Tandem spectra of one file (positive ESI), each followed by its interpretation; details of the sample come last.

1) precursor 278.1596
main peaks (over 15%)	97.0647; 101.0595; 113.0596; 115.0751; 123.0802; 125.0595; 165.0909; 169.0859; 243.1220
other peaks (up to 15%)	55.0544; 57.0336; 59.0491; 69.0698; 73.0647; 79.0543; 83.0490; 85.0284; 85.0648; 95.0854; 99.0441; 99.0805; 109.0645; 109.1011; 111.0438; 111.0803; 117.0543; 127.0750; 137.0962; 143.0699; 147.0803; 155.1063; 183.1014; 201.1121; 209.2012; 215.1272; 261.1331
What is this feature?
Mass differences fit H2O + NH3 to 243.1220. Tentative formulas, best first: C12H24NO6+ (score 0.89, explains 100%). Under C12H24NO6+: main product ions: 261.1331 C12H21O6+, 243.1220 C12H19O5+, 215.1272 C11H19O4+, 201.1121 C10H17O4+, 183.1014 C10H15O3+, 169.0859 C9H13O3+, 165.0909 C10H13O2+, 155.1063 C9H15O2+, 147.0803 C10H11O+, 143.0699 C7H11O3+, 137.0962 C9H13O+, 127.0750 C7H11O2+, 125.0595 C7H9O2+, 117.0543 C5H9O3+, 115.0751 C6H11O2+, 113.0596 C6H9O2+, 111.0803 C7H11O+, 111.0438 C6H7O2+, 109.1011 C8H13+, 109.0645 C7H9O+, 101.0595 C5H9O2+, 99.0805 C6H11O+, 99.0441 C5H7O2+, 97.0647 C6H9O+, 95.0854 C7H11+, 85.0648 C5H9O+, 85.0284 C4H5O2+, 83.0490 C5H7O+, 79.0543 C6H7+, 73.0647 C4H9O+, 69.0698 C5H9+, 59.0491 C3H7O+, 57.0336 C3H5O+, 55.0544 C4H7+. tR 1.6 min. CE 32.

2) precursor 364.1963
main peaks (over 15%)	55.0544 [C4H7+]; 59.0491 [C3H7O+]; 71.0490 [C4H7O+]; 95.0854 [C7H11+]; 97.0647 [C6H9O+]; 99.0439 [C5H7O2+]; 101.0597 [C5H9O2+]; 109.0645 [C7H9O+]; 111.0801 [C7H11O+]; 113.0594 [C6H9O2+]; 115.0750 [C6H11O2+]; 123.0800; 157.0856 [C8H13O3+]; 329.1584 [C16H25O7+ (H2O + NH3 lost)]; 347.1680 [C16H27O8+ (NH3 lost)]
other peaks (up to 15%)	57.0336 [C3H5O+]; 67.0540 [C5H7+]; 69.0697 [C5H9+]; 73.0646 [C4H9O+]; 79.0540 [C6H7+]; 83.0489 [C5H7O+]; 85.0282 [C4H5O2+]; 85.0646 [C5H9O+]; 93.0698 [C7H9+]; 95.0489 [C6H7O+]; 99.0801 [C6H11O+]; 109.1009 [C8H13+]; 111.0440 [C6H7O2+]; 121.1009; 125.0599 [C7H9O2+]; 127.0748 [C7H11O2+]; 137.0959 [C9H13O+]; 139.0750 [C8H11O2+]; 141.0907 [C8H13O2+]; 153.0901 [C9H13O2+]; 169.0854 [C9H13O3+]
Which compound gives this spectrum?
Likely formula C16H26O8 ([M+NH4]+, ion C16H30NO8+). Confidence 0.70. tR 1.6 min. CE 32.

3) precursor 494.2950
main peaks (over 15%)	55.0544 [C4H7+]; 59.0493 [C3H7O+]; 71.0491 [C4H7O+]; 83.0489 [C5H7O+]; 85.0282 [C4H5O2+]; 95.0489 [C6H7O+]; 95.0851 [C7H11+]; 97.0647 [C6H9O+]; 99.0439 [C5H7O2+]; 101.0596 [C5H9O2+]; 109.0647 [C7H9O+]; 111.0805 [C7H11O+]; 113.0594 [C6H9O2+]; 115.0751 [C6H11O2+]; 123.0801; 125.0597 [C7H9O2+]; 139.0747 [C8H11O2+]; 157.0857 [C8H13O3+]; 169.0858 [C9H13O3+]
other peaks (up to 15%)	57.0336 [C3H5O+]; 67.0543 [C5H7+]; 69.0698 [C5H9+]; 73.0649 [C4H9O+]; 79.0543 [C6H7+]; 81.0697 [C6H9+]; 85.0647 [C5H9O+]; 93.0696 [C7H9+]; 109.1013 [C8H13+]; 111.0437 [C6H7O2+]; 121.1007; 127.0754 [C7H11O2+]; 131.0702 [C6H11O3+]; 137.0956 [C9H13O+]; 141.0901 [C8H13O2+]; 153.0909 [C9H13O2+]; 213.1677
What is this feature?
Likely formula C23H40O10 ([M+NH4]+, ion C23H44NO10+). Confidence 0.82. tR 1.6 min. CE 32.

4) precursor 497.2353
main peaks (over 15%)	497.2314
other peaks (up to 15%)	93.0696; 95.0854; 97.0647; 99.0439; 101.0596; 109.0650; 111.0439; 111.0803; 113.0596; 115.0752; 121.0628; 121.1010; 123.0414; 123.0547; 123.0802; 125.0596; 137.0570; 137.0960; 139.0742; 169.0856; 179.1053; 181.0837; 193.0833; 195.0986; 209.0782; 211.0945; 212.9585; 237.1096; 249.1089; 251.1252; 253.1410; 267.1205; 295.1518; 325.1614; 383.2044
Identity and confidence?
By mass alone: 109.0650 C7H9O+, 95.0854 C7H11+, 93.0696 C7H9+. The spectrum may be mixed. tR 1.6 min. CE 32.

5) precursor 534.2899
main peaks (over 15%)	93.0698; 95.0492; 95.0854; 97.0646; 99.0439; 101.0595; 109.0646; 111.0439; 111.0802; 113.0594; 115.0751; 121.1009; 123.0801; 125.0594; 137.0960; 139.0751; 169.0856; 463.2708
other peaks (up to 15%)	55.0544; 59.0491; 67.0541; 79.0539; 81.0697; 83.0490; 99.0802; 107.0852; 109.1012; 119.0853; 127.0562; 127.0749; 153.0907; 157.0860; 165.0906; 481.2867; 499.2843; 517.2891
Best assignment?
By mass alone: 157.0860 C8H13O3+, 119.0853 C9H11+, 109.1012 C8H13+, 107.0852 C8H11+, 95.0854 C7H11+, 93.0698 C7H9+, 81.0697 C6H9+, 79.0539 C6H7+, 67.0541 C5H7+, 59.0491 C3H7O+, 55.0544 C4H7+. tR 1.6 min. CE 32.

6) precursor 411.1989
main peaks (over 15%)	123.0801; 411.1949 [precursor]
other peaks (up to 15%)	81.0698 [C6H9+]; 93.0698 [C7H9+]; 95.0492 [C6H7O+]; 95.0854 [C7H11+]; 97.0647 [C6H9O+]; 99.0441 [C5H7O2+]; 101.0594 [C5H9O2+]; 107.0855 [C8H11+]; 109.0647 [C7H9O+]; 109.1013 [C8H13+]; 111.0438 [C6H7O2+]; 111.0801 [C7H11O+]; 113.0593 [C6H9O2+]; 115.0752 [C6H11O2+]; 121.1010; 123.0417 [C5H8NaO2+]; 125.0208 [C4H6NaO3+]; 125.0595 [C7H9O2+]; 137.0579 [C6H10NaO2+]; 137.0959 [C9H13O+]; 138.0651; 139.0748 [C8H11O2+]; 151.0753 [C9H11O2+]; 153.0910 [C9H13O2+]; 169.0854 [C9H13O3+]; 179.0676 [C8H12NaO3+]; 179.1043 [C9H16NaO2+]; 181.0838 [C8H14NaO3+]; 193.0834 [C9H14NaO3+]; 209.0780 [C9H14NaO4+]; 221.1143 [C11H18NaO3+]; 223.0938 [C10H16NaO4+]; 281.1361; 393.1820
What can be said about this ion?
Best ion formula, uncertain: C19H32NaO8+. Confidence 0.54. The spectrum may be mixed. tR 1.6 min. CE 32.
Possible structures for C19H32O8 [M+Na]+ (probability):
CCC1C=CC(C2CC(C(CCCCCCCC(=O)OC)OO)OO2)OO1, p=0.05
CC=CC1CC(C2CC(C(CCCCCCCC(=O)OC)OO)OO2)OO1, p=0.05
CCC(OO)C1CC(C2CC(C=CCCCCCCC(=O)OC)OO2)OO1, p=0.04
CCC(OO)C1CC(C2C=CC(CCCCCCCC(=O)OC)OO2)OO1, p=0.04
not listed, p=0.82

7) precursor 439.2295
main peaks (over 15%)	439.2272 [precursor]
other peaks (up to 15%)	93.0698 [C7H9+]; 95.0487 [C6H7O+]; 95.0854 [C7H11+]; 97.0646 [C6H9O+]; 99.0439 [C5H7O2+]; 101.0597 [C5H9O2+]; 109.0646 [C7H9O+]; 111.0800 [C7H11O+]; 113.0597 [C6H9O2+]; 115.0750 [C6H11O2+]; 121.0625 [C6H10NaO+]; 123.0415 [C5H8NaO2+]; 123.0543; 123.0801; 125.0595 [C7H9O2+]; 137.0574 [C6H10NaO2+]; 137.0953 [C9H13O+]; 139.0745 [C8H11O2+]; 163.0731 [C8H12NaO2+]; 169.0853 [C9H13O3+]; 179.0677 [C8H12NaO3+]; 179.1048 [C9H16NaO2+]; 181.0836 [C8H14NaO3+]; 193.0837 [C9H14NaO3+]; 195.0989 [C9H16NaO3+]; 209.0779 [C9H14NaO4+]; 212.9446; 237.1099 [C11H18NaO4+]; 249.1093 [C12H18NaO4+]; 251.1245 [C12H20NaO4+]; 267.1196 [C12H20NaO5+]; 307.1509 [C15H24NaO5+]; 309.1301 [C14H22NaO6+]; 325.1629; 351.1757 [C17H28NaO6+ (C4H8O2 lost)]
Best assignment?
Likely formula C21H36O8 ([M+Na]+, ion C21H36NaO8+). A better scan would help confirm this. Confidence 0.71. The spectrum may be mixed. tR 1.6 min. CE 32.

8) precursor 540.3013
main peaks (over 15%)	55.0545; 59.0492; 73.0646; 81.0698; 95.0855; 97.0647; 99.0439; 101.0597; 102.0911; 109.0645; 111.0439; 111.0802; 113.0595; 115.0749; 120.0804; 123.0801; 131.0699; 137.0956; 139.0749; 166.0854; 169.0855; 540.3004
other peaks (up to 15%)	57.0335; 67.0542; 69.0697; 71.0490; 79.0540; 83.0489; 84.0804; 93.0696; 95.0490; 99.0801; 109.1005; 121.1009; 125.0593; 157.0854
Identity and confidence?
Tentative formulas, best first: C24H46NO12+ (score 0.53, explains 100%); C28H48NO5P2+ (score 0.28, explains 100%). Under C24H46NO12+: fragments: 169.0855 C9H13O3+, 166.0854 C9H12NO2+, 157.0854 C8H13O3+, 139.0749 C8H11O2+, 137.0956 C9H13O+, 131.0699 C6H11O3+, 125.0593 C7H9O2+, 115.0749 C6H11O2+, 113.0595 C6H9O2+, 111.0802 C7H11O+, 111.0439 C6H7O2+, 109.1005 C8H13+, 109.0645 C7H9O+, 101.0597 C5H9O2+, 99.0801 C6H11O+, 99.0439 C5H7O2+, 97.0647 C6H9O+, 95.0855 C7H11+, 95.0490 C6H7O+, 93.0696 C7H9+, 83.0489 C5H7O+, 81.0698 C6H9+, 79.0540 C6H7+, 73.0646 C4H9O+, 71.0490 C4H7O+, 69.0697 C5H9+, 67.0542 C5H7+, 59.0492 C3H7O+, 57.0335 C3H5O+, 55.0545 C4H7+. tR 1.6 min. CE 32.

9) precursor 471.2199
main peaks (over 15%)	81.0697 [C6H9+]; 95.0490 [C6H7O+]; 95.0853 [C7H11+]; 97.0647 [C6H9O+]; 99.0440 [C5H7O2+]; 101.0597 [C5H9O2+]; 107.0853 [C8H11+]; 109.0646 [C7H9O+]; 109.1009 [C8H13+]; 111.0437 [C6H7O2+]; 111.0804 [C7H11O+]; 113.0596 [C6H9O2+]; 115.0750 [C6H11O2+]; 121.0630 [C6H10NaO+]; 121.1006; 123.0414 [C5H8NaO2+]; 123.0801; 125.0594 [C7H9O2+]; 137.0581 [C6H10NaO2+]; 137.0961 [C9H13O+]; 139.0748 [C8H11O2+]; 153.0906 [C9H13O2+]; 169.0858 [C9H13O3+]; 179.1058 [C11H15O2+]; 181.0834 [C8H14NaO3+]; 193.0829 [C9H14NaO3+]; 195.1003 [C11H15O3+]; 207.0995 [C10H16NaO3+]; 209.0784 [C9H14NaO4+]; 212.9144; 223.0943 [C10H16NaO4+]; 255.1210; 267.1203 [C12H20NaO5+]; 281.1361; 339.1791; 341.1596 [C17H25O7+]
Which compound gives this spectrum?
Likely formula C21H36O10 ([M+Na]+, ion C21H36NaO10+). This ion alone may not settle the call. Confidence 0.83. The spectrum may be mixed. tR 1.6 min. CE 32.

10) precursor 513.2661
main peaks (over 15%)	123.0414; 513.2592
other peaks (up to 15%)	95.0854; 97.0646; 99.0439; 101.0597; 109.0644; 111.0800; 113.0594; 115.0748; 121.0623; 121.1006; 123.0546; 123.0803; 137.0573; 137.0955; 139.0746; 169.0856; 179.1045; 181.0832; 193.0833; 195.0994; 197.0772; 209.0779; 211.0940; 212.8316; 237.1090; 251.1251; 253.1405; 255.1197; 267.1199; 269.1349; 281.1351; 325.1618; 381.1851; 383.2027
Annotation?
By mass alone: 95.0854 C7H11+. The spectrum may be mixed. tR 1.6 min. CE 32.

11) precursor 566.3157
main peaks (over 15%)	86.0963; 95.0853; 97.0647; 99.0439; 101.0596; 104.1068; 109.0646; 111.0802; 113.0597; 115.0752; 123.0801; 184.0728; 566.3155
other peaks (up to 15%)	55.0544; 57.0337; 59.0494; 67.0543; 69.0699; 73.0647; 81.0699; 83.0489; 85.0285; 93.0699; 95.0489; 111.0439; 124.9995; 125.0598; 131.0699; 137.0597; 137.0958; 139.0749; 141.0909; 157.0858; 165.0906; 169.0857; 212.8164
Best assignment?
By mass alone: 104.1068 C5H14NO+, 95.0853 C7H11+, 93.0699 C7H9+, 86.0963 C5H12N+, 85.0285 C4H5O2+, 81.0699 C6H9+, 69.0699 C5H9+, 67.0543 C5H7+, 59.0494 C3H7O+, 57.0337 C3H5O+, 55.0544 C4H7+. Commonly read as 104.1068 (choline), though other structures fit. tR 1.6 min. CE 32.

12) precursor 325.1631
main peaks (over 15%)	123.0801; 325.1627 [precursor]
other peaks (up to 15%)	59.0491 [C3H7O+]; 81.0699 [C6H9+]; 93.0702 [C7H9+]; 95.0854 [C7H11+]; 97.0647 [C6H9O+]; 99.0440 [C5H7O2+]; 101.0594 [C5H9O2+]; 107.0854 [C8H11+]; 109.0646 [C7H9O+]; 109.1009 [C8H13+]; 111.0437 [C6H7O2+]; 111.0805 [C7H11O+]; 113.0595 [C6H9O2+]; 119.0857 [C9H11+]; 121.1010; 123.0418 [C5H8NaO2+]; 125.0594 [C7H9O2+]; 137.0588 [C8H9O2+]; 137.0956 [C9H13O+]; 139.0747 [C8H11O2+]; 139.1115 [C9H15O+]; 149.0959 [C10H13O+]; 163.1111 [C11H15O+]; 165.0904 [C10H13O2+]; 169.0857 [C9H13O3+]; 179.1059 [C11H15O2+]; 181.0850 [C10H13O3+]; 183.0627 [C7H12NaO4+]; 193.0831 [C9H14NaO3+]; 265.1434 [C15H21O4+ (H5NaO2 lost)]; 267.1224; 267.1592 [C15H23O4+ (H3NaO2 lost)]; 307.1537; 307.1906
Identity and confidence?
Best ion formula, uncertain: C15H26NaO6+. Confidence 0.61. tR 1.6 min. CE 32.

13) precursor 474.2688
main peaks (over 15%)	55.0543 [C4H7+]; 81.0698 [C6H9+]; 83.0489 [C5H7O+]; 93.0699 [C7H9+]; 95.0490 [C6H7O+]; 95.0854 [C7H11+]; 97.0647 [C6H9O+]; 99.0440 [C5H7O2+]; 101.0598 [C5H9O2+]; 107.0854 [C8H11+]; 109.0646 [C7H9O+]; 109.1012 [C8H13+]; 111.0439 [C6H7O2+]; 111.0804 [C7H11O+]; 113.0595 [C6H9O2+]; 115.0752 [C6H11O2+]; 119.0853 [C9H11+]; 121.1008; 123.0802; 125.0595 [C7H9O2+]; 127.0751 [C7H11O2+]; 135.0801 [C9H11O+]; 137.0959 [C9H13O+]; 139.0750 [C8H11O2+]; 141.0906 [C8H13O2+]; 151.0748 [C9H11O2+]; 153.0906 [C9H13O2+]; 155.0699 [C8H11O3+]; 157.0866 [C8H13O3+]; 169.0857 [C9H13O3+]; 179.1064 [C11H15O2+]; 439.2391; 457.2394 [C21H38NaO9+ (NH3 lost)]; 474.2741
other peaks (up to 15%)	85.0283 [C4H5O2+]; 137.0590 [C8H9O2+]
What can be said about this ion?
Best ion formula, uncertain: C21H41NNaO9+. This ion alone may not settle the call. Confidence 0.52. tR 1.6 min. CE 32.

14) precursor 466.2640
main peaks (over 15%)	55.0544 [C4H7+]; 57.0336 [C3H5O+]; 59.0491 [C3H7O+]; 69.0699 [C5H9+]; 95.0856 [C7H11+]; 97.0647 [C6H9O+]; 99.0440 [C5H7O2+]; 101.0595 [C5H9O2+]; 109.0647 [C7H9O+]; 111.0802 [C7H11O+]; 113.0596 [C6H9O2+]; 115.0752 [C6H11O2+]; 123.0802; 131.0701 [C6H11O3+]; 169.0857 [C9H13O3+]
other peaks (up to 15%)	67.0542 [C5H7+]; 71.0491 [C4H7O+]; 73.0648 [C4H9O+]; 79.0543 [C6H7+]; 81.0699 [C6H9+]; 83.0492 [C5H7O+]; 85.0286 [C4H5O2+]; 93.0697 [C7H9+]; 95.0490 [C6H7O+]; 99.0802 [C6H11O+]; 109.1009 [C8H13+]; 111.0439 [C6H7O2+]; 121.1011; 125.0596 [C7H9O2+]; 127.0751 [C7H11O2+]; 137.0962 [C9H13O+]; 139.0755 [C8H11O2+]; 141.0904 [C8H13O2+]; 155.1062 [C9H15O2+]; 157.0861 [C8H13O3+]; 171.1007 [C9H15O3+]
Annotation?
Likely formula C21H36O10 ([M+NH4]+, ion C21H40NO10+). Confidence 0.90. tR 1.6 min. CE 32.

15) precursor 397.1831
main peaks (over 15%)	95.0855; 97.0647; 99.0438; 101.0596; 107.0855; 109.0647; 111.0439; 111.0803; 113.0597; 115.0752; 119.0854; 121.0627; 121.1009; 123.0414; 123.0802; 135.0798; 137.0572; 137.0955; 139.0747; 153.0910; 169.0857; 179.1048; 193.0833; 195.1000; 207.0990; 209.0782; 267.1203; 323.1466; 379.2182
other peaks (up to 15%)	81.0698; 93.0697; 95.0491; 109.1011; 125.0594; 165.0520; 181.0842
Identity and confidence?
By mass alone: 119.0854 C9H11+, 109.1011 C8H13+, 107.0855 C8H11+, 95.0855 C7H11+, 93.0697 C7H9+, 81.0698 C6H9+. Tentative formulas, best first: C18H30NaO8+ (score 0.21, explains 100%). tR 1.6 min. CE 32.

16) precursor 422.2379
main peaks (over 15%)	55.0544 [C4H7+]; 57.0336 [C3H5O+]; 59.0493 [C3H7O+]; 71.0491 [C4H7O+]; 81.0698 [C6H9+]; 95.0855 [C7H11+]; 97.0647 [C6H9O+]; 99.0439 [C5H7O2+]; 101.0595 [C5H9O2+]; 109.0649 [C7H9O+]; 111.0803 [C7H11O+]; 113.0595 [C6H9O2+]; 115.0752 [C6H11O2+]; 123.0801; 157.0854 [C8H13O3+]; 422.2383 [precursor]
other peaks (up to 15%)	67.0542 [C5H7+]; 69.0335 [C4H5O+]; 69.0698 [C5H9+]; 73.0648 [C4H9O+]; 83.0489 [C5H7O+]; 85.0284 [C4H5O2+]; 85.0648 [C5H9O+]; 93.0698 [C7H9+]; 95.0489 [C6H7O+]; 99.0802 [C6H11O+]; 107.0855 [C8H11+]; 109.1011 [C8H13+]; 111.0438 [C6H7O2+]; 121.1011; 125.0599 [C7H9O2+]; 131.0703 [C6H11O3+]; 137.0960 [C9H13O+]; 139.0752 [C8H11O2+]; 141.0904 [C8H13O2+]; 213.8132
Identity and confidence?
Likely formula C19H32O9 ([M+NH4]+, ion C19H36NO9+). Confidence 0.82. tR 1.6 min. CE 32.

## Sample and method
Source: Mus musculus
Acquired on: Thermo Q Exactive HF hybrid Orbitrap
Material: liver
Medium: standard chow diet
Data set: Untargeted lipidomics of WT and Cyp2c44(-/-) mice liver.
